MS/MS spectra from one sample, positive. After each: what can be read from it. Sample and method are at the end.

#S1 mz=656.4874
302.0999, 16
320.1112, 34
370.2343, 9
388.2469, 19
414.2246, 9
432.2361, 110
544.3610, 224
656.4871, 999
Formula candidates: C33H71NO9P+ (score 0.25, explains 100%). Retention time: 397 s.

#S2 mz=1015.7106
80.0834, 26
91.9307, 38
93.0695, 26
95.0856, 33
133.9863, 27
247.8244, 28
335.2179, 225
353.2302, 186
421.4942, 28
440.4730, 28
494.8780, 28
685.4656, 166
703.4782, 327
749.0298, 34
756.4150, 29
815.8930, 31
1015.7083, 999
By mass alone: 95.0856 C7H11+, 93.0695 C7H9+. Retention time: 359 s.

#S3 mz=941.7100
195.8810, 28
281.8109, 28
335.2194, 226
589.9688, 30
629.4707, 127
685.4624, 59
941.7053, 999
Best ion formula, uncertain: C55H98NaO10+. Retention time: 411 s.
Assigned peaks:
941.7053 = C55H98NaO10+ precursor
685.4624 = C39H66NaO8+
335.2194 = C18H32NaO4+

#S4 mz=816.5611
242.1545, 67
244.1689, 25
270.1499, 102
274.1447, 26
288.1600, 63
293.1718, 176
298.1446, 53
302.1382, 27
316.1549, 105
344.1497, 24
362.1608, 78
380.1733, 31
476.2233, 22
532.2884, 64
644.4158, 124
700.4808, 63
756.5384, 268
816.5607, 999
Precursor loses C2H4O2 to 756.5384. Retention time: 377 s.

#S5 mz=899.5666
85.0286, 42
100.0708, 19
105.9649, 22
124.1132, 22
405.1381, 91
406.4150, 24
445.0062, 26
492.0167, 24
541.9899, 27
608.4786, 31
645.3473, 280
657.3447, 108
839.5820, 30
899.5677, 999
By mass alone: 124.1132 C8H14N+, 85.0286 C4H5O2+. Retention time: 382 s.

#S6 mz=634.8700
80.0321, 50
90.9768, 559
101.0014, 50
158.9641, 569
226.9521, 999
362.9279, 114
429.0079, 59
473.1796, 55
Reads as inorganic or metal-containing ion. Confidence 0.80. Retention time: 451 s.

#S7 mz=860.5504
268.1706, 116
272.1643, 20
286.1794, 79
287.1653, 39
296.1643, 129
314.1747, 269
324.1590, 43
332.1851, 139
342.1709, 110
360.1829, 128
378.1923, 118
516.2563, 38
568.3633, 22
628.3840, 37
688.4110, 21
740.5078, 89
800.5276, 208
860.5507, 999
Precursor loses C2H4O2 to 800.5276. Retention time: 359 s.

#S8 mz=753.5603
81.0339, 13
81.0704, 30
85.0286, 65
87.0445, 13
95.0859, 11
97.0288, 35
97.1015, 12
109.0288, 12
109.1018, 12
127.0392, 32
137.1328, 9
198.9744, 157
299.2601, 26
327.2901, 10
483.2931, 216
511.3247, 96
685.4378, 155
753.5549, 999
By mass alone: 109.1018 C8H13+, 97.1015 C7H13+, 97.0288 C5H5O2+, 95.0859 C7H11+, 87.0445 C4H7O2+, 85.0286 C4H5O2+, 81.0704 C6H9+, 81.0339 C5H5O+. Retention time: 456 s.

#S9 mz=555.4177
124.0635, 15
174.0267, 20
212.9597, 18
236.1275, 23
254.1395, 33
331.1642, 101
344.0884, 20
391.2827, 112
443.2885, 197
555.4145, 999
Formula candidates: C34H55N2O4+ (score 0.11, explains 79%). Retention time: 354 s.

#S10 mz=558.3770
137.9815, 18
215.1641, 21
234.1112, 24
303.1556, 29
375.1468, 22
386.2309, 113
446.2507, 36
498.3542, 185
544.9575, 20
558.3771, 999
Formula candidates: C26H57NO9P+ (score 0.26, explains 84%). Precursor loses C2H4O2 to 498.3542. Retention time: 356 s.

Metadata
Sample origin: Bacillus subtilis
Mass spectrometer: Q Exactive
Study design: Bacillus subtilis ALBA01 was compared before (pre-ST) and after (post-ST) coculture with the soil fungus Setophoma terrestris, along with a B. subtilis 3610 wild type and a surfactin (srfAA) knockout. Cells and cell-free supernatants were profiled by LC-MS/MS to find metabolite differences, notably lipopeptides.
Preparation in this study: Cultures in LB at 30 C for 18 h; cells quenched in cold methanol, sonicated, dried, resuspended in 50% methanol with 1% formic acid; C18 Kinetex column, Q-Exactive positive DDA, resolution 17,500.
Material: whole cells
Medium: LB
Dataset: Bacilus subtilis fungus interaction II
Accession: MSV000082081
